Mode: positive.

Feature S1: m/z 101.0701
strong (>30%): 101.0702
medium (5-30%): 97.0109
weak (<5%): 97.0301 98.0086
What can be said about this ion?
Best ion formula, uncertain: C4H9N2O+. A better scan would help confirm this. RT = 9.1 min

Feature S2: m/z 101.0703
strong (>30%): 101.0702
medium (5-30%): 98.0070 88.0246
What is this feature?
The ion is C4H9N2O+. A better scan would help confirm this. RT = 9.2 min

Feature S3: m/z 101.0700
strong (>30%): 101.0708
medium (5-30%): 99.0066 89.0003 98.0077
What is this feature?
Best ion formula, uncertain: C4H9N2O+. A better scan would help confirm this. RT = 9.3 min

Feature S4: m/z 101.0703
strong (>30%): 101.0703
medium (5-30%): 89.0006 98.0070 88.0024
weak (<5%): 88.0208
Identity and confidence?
Best ion formula, uncertain: C4H9N2O+. A better scan would help confirm this. RT = 9.3 min

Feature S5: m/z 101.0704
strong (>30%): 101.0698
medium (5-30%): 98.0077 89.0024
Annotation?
Best ion formula, uncertain: C4H9N2O+. A better scan would help confirm this. RT = 9.3 min

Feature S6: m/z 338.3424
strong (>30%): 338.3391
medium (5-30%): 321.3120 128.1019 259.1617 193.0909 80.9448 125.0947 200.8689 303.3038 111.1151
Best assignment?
Best ion formula, uncertain: C22H44NO+. RT = 9.3 min

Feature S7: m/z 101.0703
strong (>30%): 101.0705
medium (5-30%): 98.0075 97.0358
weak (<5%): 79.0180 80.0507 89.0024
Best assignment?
Best ion formula, uncertain: C4H9N2O+. A better scan would help confirm this. RT = 9.4 min

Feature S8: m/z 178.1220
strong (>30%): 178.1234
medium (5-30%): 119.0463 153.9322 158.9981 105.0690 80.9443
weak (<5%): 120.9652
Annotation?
Best ion formula, uncertain: C11H16NO+. RT = 9.4 min

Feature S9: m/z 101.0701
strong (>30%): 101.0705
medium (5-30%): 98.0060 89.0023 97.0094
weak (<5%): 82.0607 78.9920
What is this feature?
Best ion formula, uncertain: C4H9N2O+. A better scan would help confirm this. RT = 9.5 min

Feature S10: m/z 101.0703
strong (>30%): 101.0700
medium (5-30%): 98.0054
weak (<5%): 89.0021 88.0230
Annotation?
Best ion formula, uncertain: C4H9N2O+. A better scan would help confirm this. RT = 9.5 min

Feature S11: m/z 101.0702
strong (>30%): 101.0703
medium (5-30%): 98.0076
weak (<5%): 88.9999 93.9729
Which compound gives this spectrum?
Best ion formula, uncertain: C4H9N2O+. A better scan would help confirm this. RT = 9.5 min

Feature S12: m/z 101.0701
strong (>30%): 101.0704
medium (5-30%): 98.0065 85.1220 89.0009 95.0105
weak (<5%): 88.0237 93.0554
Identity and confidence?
Best ion formula, uncertain: C4H9N2O+. A better scan would help confirm this. RT = 9.5 min

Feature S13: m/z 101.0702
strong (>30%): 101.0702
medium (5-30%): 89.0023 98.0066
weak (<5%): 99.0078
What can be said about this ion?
Best ion formula, uncertain: C4H9N2O+. A better scan would help confirm this. RT = 9.7 min

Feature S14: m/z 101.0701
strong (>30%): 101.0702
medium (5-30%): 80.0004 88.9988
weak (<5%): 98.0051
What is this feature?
Best ion formula, uncertain: C4H9N2O+. A better scan would help confirm this. RT = 9.7 min

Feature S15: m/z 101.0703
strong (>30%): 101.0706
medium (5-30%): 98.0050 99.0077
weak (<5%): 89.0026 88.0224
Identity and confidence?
Best ion formula, uncertain: C4H9N2O+. A better scan would help confirm this. RT = 9.8 min

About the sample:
Mass spectrometer: maXis
Sample: run type: pooled QC
Study: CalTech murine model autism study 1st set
